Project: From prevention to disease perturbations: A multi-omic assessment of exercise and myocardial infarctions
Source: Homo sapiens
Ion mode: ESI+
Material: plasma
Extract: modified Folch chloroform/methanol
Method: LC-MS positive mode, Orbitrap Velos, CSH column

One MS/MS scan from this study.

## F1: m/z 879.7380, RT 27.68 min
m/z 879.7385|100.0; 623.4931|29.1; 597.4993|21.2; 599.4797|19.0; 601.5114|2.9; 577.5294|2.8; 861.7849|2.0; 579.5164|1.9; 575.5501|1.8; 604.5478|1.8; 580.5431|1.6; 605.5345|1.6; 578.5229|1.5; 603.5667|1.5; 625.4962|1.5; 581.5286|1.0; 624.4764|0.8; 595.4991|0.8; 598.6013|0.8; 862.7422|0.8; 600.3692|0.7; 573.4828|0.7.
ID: Composition C55H100NaO6+; not identified further. A better scan would help confirm this.
